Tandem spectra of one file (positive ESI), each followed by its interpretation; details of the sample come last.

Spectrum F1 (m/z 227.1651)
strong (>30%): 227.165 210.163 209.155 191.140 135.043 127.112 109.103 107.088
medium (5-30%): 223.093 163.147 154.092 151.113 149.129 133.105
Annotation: The ion is C13H23O3+. Some main peaks are unassigned, so the spectrum may be mixed. RT 3.1 min.

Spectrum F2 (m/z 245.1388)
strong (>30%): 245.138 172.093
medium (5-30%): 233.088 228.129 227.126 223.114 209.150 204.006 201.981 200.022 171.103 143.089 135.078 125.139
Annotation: The ion is C12H21O5+. This scan alone may not settle the call. Some main peaks are unassigned, so the spectrum may be mixed. RT 3.1 min.

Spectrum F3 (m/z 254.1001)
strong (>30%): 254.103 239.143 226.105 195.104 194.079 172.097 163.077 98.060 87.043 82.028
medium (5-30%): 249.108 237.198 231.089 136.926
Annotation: Mass differences fit CO to 226.105, C2H4O2 to 194.079. Low-mass fragments fit 87.043 C4H7O2+. RT 2.8 min.

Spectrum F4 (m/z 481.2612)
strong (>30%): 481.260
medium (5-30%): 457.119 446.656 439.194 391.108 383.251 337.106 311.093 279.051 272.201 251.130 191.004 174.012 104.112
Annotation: Tentative composition C20H42NaO11+. Another ion of the same compound would help confirm this. RT 2.8 min.

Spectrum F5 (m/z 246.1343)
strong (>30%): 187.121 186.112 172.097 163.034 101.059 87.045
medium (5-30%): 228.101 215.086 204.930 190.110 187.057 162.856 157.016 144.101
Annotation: Tentative composition C11H20NO5+. RT 3.0 min.
Peak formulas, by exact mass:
  186.112: C9H16NO3+ (loss of C2H4O2)
  172.097: C8H14NO3+ (loss of C3H6O2)
  144.101: C7H14NO2+
  101.059: C5H9O2+
  87.045: C4H7O2+

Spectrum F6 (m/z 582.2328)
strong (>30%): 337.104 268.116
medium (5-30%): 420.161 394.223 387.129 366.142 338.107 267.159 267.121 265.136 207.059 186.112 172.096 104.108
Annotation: Low-mass fragments fit 104.108 C5H14NO+. Ranked ion formulas (unconfirmed): C24H41NO13P+ (score 0.15, explains 89%). RT 3.0 min.

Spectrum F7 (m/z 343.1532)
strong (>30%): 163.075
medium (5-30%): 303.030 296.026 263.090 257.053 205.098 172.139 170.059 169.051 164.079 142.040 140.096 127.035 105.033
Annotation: [M+H]+ of C20H22O5; best candidate, uncertain: Di(propylene glycol) dibenzoate, CC(COCC(C)OC(=O)c1ccccc1)OC(=O)c1ccccc1. RT 3.3 min.
Peak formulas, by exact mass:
  263.090: C14H15O5+ (loss of C6H8)
  169.051: C8H9O4+
  163.075: C10H11O2+
  105.033: C7H5O+
Chance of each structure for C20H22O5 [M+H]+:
  Di(propylene glycol) dibenzoate, CC(COCC(C)OC(=O)c1ccccc1)OC(=O)c1ccccc1 63%
  2-(2-benzoyloxypropoxy)propyl benzoate, CC(COC(=O)c1ccccc1)OCC(C)OC(=O)c1ccccc1 7%
  3-(3-benzoyloxypropoxy)propyl benzoate, O=C(OCCCOCCCOC(=O)c1ccccc1)c1ccccc1 6%
  something else 24%

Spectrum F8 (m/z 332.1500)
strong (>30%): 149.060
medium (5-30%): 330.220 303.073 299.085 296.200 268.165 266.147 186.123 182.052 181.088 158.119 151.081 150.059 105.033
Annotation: Tentative composition C18H22NO5+. RT 2.9 min.
Peak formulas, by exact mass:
  181.088: C10H13O3+
  158.119: C8H16NO2+
  149.060: C9H9O2+
  105.033: C7H5O+
Chance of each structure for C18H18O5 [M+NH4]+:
  Diethylene glycol dibenzoate, O=C(OCCOCCOC(=O)c1ccccc1)c1ccccc1 19%
  something else 81%

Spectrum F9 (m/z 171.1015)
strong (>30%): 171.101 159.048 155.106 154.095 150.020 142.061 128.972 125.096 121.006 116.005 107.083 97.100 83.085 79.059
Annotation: Ion C9H15O3+, likely [M+H]+ of C9H14O3; structure open. Some main peaks are unassigned, so the spectrum may be mixed. RT 3.2 min.

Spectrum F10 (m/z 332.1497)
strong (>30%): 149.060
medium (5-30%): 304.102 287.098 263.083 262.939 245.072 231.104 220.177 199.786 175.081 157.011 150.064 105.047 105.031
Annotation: Tentative composition C18H22NO5+. This scan alone may not settle the call. RT 3.2 min.
Peak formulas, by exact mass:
  149.060: C9H9O2+
Chance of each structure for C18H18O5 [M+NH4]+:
  Diethylene glycol dibenzoate, O=C(OCCOCCOC(=O)c1ccccc1)c1ccccc1 30%
  something else 70%

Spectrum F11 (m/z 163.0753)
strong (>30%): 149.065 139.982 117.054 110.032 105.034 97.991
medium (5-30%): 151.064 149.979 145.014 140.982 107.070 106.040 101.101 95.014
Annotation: Not annotated. RT 3.3 min.

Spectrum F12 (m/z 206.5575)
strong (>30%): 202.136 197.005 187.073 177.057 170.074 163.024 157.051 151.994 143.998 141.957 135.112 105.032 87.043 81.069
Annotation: No annotation. RT 2.8 min.

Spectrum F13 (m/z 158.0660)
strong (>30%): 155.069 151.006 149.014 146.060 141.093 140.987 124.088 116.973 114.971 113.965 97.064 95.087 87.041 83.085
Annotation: Low-mass fragments fit 95.087 C7H11+. RT 2.8 min.

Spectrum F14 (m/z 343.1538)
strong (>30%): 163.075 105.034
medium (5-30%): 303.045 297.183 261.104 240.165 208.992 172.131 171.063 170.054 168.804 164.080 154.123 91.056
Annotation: Tentatively Di(propylene glycol) dibenzoate, CC(COCC(C)OC(=O)c1ccccc1)OC(=O)c1ccccc1 or a related isomer (C20H22O5, [M+H]+). Some main peaks are unassigned, so the spectrum may be mixed. RT 3.3 min.

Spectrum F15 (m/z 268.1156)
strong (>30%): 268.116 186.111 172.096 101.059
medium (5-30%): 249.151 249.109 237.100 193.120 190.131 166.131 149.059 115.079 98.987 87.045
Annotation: Ion C11H19NNaO5+, likely [M+Na]+ of C11H19NO5; structure open. Another ion of the same compound would help confirm this. RT 3.0 min.
Peak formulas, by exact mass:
  268.116: C11H19NNaO5+ precursor
  193.120: C10H18NaO2+ (loss of CHNO3)
  101.059: C5H9O2+
  87.045: C4H7O2+

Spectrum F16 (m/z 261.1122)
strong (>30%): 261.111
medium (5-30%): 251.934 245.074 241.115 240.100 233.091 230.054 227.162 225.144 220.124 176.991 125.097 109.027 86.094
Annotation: Tentative composition C13H18NaO4+. Another ion of the same compound would help confirm this. Some main peaks are unassigned, so the spectrum may be mixed. RT 3.2 min.

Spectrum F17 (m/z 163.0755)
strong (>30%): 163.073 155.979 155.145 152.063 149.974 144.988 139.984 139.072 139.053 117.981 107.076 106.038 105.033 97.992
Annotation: Tentative composition C10H11O2+. Possibly formed in the source. Some main peaks are unassigned, so the spectrum may be mixed. RT 3.3 min.

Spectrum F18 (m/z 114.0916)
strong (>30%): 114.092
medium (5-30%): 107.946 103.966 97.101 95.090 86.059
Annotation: Ion C6H12NO+, likely [M+H]+ of C6H11NO; structure open. RT 3.0 min.

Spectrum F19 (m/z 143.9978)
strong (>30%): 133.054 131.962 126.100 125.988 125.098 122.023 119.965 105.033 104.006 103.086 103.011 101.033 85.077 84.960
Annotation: No annotation. RT 2.9 min.

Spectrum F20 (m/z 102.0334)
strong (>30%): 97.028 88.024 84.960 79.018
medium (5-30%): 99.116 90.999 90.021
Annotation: No annotation. RT 3.0 min.

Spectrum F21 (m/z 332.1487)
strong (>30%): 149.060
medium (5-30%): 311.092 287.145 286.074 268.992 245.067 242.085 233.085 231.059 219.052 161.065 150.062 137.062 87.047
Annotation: Tentative composition C18H22NO5+. This scan alone may not settle the call. RT 3.0 min.

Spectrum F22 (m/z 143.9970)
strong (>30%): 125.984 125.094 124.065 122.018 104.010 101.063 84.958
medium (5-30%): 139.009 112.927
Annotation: Likely inorganic or metal-containing ion. This scan alone may not settle the call. RT 3.3 min.

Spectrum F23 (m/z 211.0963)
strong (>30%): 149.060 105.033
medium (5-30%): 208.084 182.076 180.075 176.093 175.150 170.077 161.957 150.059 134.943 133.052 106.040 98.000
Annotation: Ion C11H15O4+, likely [M+H]+ of C11H14O4; structure open. RT 3.1 min.
Peak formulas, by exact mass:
  149.060: C9H9O2+ (loss of C2H6O2)
  105.033: C7H5O+
Chance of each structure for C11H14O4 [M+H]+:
  2-(2-Hydroxyethoxy)ethyl benzoate, O=C(OCCOCCO)c1ccccc1 38%
  something else 62%

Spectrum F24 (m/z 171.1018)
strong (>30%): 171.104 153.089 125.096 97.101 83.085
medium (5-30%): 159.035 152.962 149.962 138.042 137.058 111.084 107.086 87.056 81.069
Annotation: Mass differences fit CH2O2 to 125.096, CH2O2 + H2O to 107.086, C2H2O3 to 97.101. Ranked ion formulas (unconfirmed): C9H15O3+ (score 0.77, explains 33%). Under C9H15O3+: fragments: 125.096 C8H13O+, 107.086 C8H11+, 97.101 C7H13+, 83.085 C6H11+, 81.069 C6H9+. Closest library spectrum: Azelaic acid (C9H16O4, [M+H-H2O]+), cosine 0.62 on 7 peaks; too weak to name it. RT 3.2 min.

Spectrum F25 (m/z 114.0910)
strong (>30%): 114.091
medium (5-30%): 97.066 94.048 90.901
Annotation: Tentative composition C6H12NO+. RT 3.1 min.

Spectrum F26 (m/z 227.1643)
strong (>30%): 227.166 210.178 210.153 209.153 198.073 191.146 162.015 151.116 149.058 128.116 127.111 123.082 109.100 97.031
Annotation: The ion is C13H23O3+. Some main peaks are unassigned, so the spectrum may be mixed. RT 3.0 min.

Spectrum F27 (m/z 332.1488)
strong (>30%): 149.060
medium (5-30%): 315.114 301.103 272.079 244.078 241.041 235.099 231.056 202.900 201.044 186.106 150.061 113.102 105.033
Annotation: Tentative composition C18H22NO5+. RT 2.8 min.
Peak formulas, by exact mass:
  149.060: C9H9O2+
  105.033: C7H5O+

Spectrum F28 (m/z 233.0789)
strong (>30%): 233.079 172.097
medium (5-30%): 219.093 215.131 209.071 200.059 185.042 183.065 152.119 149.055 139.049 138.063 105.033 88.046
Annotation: Tentative composition C11H14NaO4+. Another ion of the same compound would help confirm this. Some main peaks are unassigned, so the spectrum may be mixed. RT 3.2 min.

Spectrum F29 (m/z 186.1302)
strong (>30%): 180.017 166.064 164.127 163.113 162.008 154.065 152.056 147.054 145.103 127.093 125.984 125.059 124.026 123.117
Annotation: Low-mass fragments fit 123.117 C9H15+. RT 3.3 min.

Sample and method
Organism: Homo sapiens
Instrument: maXis (Bruker Daltonics maXis series)
Preparation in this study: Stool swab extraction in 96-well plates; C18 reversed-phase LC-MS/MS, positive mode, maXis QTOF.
Material: human stool
Title: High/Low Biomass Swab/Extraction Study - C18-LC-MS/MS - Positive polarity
